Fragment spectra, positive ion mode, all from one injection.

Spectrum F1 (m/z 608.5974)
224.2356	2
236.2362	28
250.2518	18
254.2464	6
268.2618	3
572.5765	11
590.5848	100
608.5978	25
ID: Tentatively the lipid Cer 39:1;O2 (C39H77NO3, [M+H]+). Estimated probability 0.62. RT 496 s.
Fragment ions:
  608.5978 = C39H78NO3+ (precursor)
  590.5848 = C39H76NO2+ (H2O lost)
  572.5765 = C39H74NO+ (2 H2O lost)
  254.2464 = C16H32NO+
  250.2518 = C17H32N+
  236.2362 = C16H30N+

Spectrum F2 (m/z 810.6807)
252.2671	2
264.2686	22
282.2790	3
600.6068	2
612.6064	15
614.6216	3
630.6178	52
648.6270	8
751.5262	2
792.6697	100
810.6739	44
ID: Tentatively the lipid HexCer 42:2;O2 (C48H91NO8, [M+H]+). Estimated probability 0.55. RT 475 s.
Fragment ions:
  810.6739 = C48H92NO8+ (precursor)
  792.6697 = C48H90NO7+ (H2O lost)
  648.6270 = C42H82NO3+
  630.6178 = C42H80NO2+
  612.6064 = C42H78NO+
  264.2686 = C18H34N+

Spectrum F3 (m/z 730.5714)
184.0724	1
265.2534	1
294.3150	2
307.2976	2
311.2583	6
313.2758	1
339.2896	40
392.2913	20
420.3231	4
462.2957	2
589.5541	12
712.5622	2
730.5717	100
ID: Tentatively the lipid PE O-36:2 (C41H80NO7P, [M+H]+). Estimated probability 0.54. RT 461 s.
Fragment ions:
  730.5717 = C41H81NO7P+ (precursor)
  712.5622 = C41H79NO6P+ (H2O lost)
  589.5541 = C39H73O3+
  462.2957 = C23H45NO6P+
  420.3231 = C22H47NO4P+
  392.2913 = C20H43NO4P+
  339.2896 = C21H39O3+
  311.2583 = C19H35O3+
  307.2976 = C21H39O+
  294.3150 = C20H40N+

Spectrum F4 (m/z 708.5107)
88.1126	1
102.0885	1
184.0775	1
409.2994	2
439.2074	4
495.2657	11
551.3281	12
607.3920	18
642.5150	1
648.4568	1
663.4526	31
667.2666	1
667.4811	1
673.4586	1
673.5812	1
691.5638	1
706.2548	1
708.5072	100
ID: Neutral losses: C2H7N to 663.4526. Formula candidates: C44H71NO4P+ 0.11. RT 473 s.

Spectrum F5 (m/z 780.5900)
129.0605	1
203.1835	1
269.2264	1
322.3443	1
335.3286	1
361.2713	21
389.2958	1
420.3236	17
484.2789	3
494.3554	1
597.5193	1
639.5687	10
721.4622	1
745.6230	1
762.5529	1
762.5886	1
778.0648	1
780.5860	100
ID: Composition C45H83NO7P+; not identified further. Likely class: Glycerophospholipids. Estimated probability 1.00. RT 470 s.
Fragment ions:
  780.5860 = C45H83NO7P+ (precursor)
  639.5687 = C43H75O3+

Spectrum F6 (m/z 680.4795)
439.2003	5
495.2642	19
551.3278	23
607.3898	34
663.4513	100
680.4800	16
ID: [M+NH4]+ of C42H63O4P, probably Tris(2,4-di-tert-butylphenyl)phosphate, CC(C)(C)c1ccc(OP(=O)(Oc2ccc(C(C)(C)C)cc2C(C)(C)C)Oc2ccc(C(C)(C)C)cc2C(C)(C)C)c(C(C)(C)C)c1. Likely class: Organic phosphoric acids and derivatives. Estimated probability 0.73. RT 474 s.
Candidates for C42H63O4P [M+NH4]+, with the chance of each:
  Tris(2,4-di-tert-butylphenyl)phosphate, CC(C)(C)c1ccc(OP(=O)(Oc2ccc(C(C)(C)C)cc2C(C)(C)C)Oc2ccc(C(C)(C)C)cc2C(C)(C)C)c(C(C)(C)C)c1 0.73
  tris(3,5-ditert-butylphenyl) phosphate, CC(C)(C)c1cc(OP(=O)(Oc2cc(C(C)(C)C)cc(C(C)(C)C)c2)Oc2cc(C(C)(C)C)cc(C(C)(C)C)c2)cc(C(C)(C)C)c1 0.04
  other 0.23
Fragment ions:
  680.4800 = C42H67NO4P+ (precursor)
  663.4513 = C42H64O4P+ (NH3 lost)
  607.3898 = C38H56O4P+ (C4H11N lost)
  551.3278 = C34H48O4P+
  495.2642 = C30H40O4P+
  439.2003 = C26H32O4P+

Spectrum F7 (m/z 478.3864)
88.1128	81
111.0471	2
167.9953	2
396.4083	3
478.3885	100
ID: Best ion formula, uncertain: C29H52NO4+. Likely class: Steroids and steroid derivatives. This scan alone may not settle the call. Estimated probability 0.79. RT 469 s.
Fragment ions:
  478.3885 = C29H52NO4+ (precursor)
  88.1128 = C5H14N+

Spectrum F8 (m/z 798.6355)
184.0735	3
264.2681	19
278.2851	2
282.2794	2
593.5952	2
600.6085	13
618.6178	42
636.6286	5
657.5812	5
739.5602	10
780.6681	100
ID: Best ion formula, uncertain: C44H90NNaO7P+. Another ion of the same compound would help confirm this. RT 485 s.

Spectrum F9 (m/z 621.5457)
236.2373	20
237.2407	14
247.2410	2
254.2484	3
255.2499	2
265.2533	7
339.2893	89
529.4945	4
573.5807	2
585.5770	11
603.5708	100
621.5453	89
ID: Composition C39H73O5+; not identified further. RT 482 s.

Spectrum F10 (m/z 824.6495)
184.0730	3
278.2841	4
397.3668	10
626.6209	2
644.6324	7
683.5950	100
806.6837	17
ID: Best ion formula, uncertain: C48H91NO7P+. Estimated probability 0.66. RT 483 s.
Fragment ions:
  683.5950 = C45H79O4+
  644.6324 = C43H82NO2+
  397.3668 = C25H49O3+

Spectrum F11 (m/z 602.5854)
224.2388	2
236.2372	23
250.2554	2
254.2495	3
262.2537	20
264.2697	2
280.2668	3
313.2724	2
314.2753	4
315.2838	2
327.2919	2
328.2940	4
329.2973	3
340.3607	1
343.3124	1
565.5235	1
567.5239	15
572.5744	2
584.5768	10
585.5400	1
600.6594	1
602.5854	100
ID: Tentatively the lipid Cer 40:2;O2 (C40H77NO3, [M+H-H2O]+). Estimated probability 0.69. RT 484 s.
Fragment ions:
  602.5854 = C40H76NO2+ (precursor)
  584.5768 = C40H74NO+ (H2O lost)
  572.5744 = C39H74NO+ (CH2O lost)
  264.2697 = C18H34N+
  262.2537 = C18H32N+
  236.2372 = C16H30N+

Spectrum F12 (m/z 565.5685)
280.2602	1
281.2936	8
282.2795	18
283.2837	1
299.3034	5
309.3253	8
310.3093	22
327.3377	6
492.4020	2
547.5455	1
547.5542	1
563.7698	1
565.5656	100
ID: Likely N-[2-(hexadecanoylamino)ethyl]octadecanamide, CCCCCCCCCCCCCCCCCC(=O)NCCNC(=O)CCCCCCCCCCCCCCC or a close isomer (C36H72N2O2, [M+H]+). Likely class: Fatty Acyls. Estimated probability 0.73. RT 463 s.
Candidates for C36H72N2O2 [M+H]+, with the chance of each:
  N-[2-(hexadecanoylamino)ethyl]octadecanamide, CCCCCCCCCCCCCCCCCC(=O)NCCNC(=O)CCCCCCCCCCCCCCC 0.73
  other 0.27
Fragment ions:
  565.5656 = C36H73N2O2+ (precursor)
  327.3377 = C20H43N2O+
  310.3093 = C20H40NO+
  309.3253 = C20H41N2+
  282.2795 = C18H36NO+
  281.2936 = C18H37N2+

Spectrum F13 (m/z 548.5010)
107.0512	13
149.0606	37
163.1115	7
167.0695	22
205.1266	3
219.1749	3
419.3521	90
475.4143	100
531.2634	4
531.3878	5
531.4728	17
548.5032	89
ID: Likely Irganox 1076, CCCCCCCCCCCCCCCCCCOC(=O)CCc1cc(C(C)(C)C)c(O)c(C(C)(C)C)c1 or a close isomer (C35H62O3, [M+NH4]+). Likely class: Fatty Acyls. Estimated probability 0.77. RT 491 s.
Candidates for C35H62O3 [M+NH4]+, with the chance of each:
  Irganox 1076, CCCCCCCCCCCCCCCCCCOC(=O)CCc1cc(C(C)(C)C)c(O)c(C(C)(C)C)c1 0.77
  octadecyl 3-(2,3-ditert-butyl-4-hydroxyphenyl)propanoate, CCCCCCCCCCCCCCCCCCOC(=O)CCc1ccc(O)c(C(C)(C)C)c1C(C)(C)C 0.03
  other 0.20
Fragment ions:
  548.5032 = C35H66NO3+ (precursor)
  475.4143 = C31H55O3+ (C4H11N lost)
  419.3521 = C27H47O3+
  167.0695 = C9H11O3+
  163.1115 = C11H15O+

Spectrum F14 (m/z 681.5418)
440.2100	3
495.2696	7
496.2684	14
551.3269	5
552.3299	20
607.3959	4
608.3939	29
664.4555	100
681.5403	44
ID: Composition C42H74NaO5+; not identified further. Another ion of the same compound would help confirm this. Much of the strong signal is not assigned to this ion. RT 490 s.

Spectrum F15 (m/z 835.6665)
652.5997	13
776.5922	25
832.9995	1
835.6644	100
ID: Likely the lipid SM 42:2;O2 (C47H93N2O6P, [M+Na]+). Estimated probability 0.78. RT 462 s.
Fragment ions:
  835.6644 = C47H93N2NaO6P+ (precursor)
  776.5922 = C44H84NNaO6P+ (C3H9N lost)

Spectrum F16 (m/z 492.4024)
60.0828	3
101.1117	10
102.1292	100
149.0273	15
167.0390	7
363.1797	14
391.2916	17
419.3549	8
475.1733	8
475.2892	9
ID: Best ion formula, uncertain: C30H54NO4+. This scan alone may not settle the call. RT 494 s.

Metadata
Method: positive mode QTOF
Run type: pooled QC
Study: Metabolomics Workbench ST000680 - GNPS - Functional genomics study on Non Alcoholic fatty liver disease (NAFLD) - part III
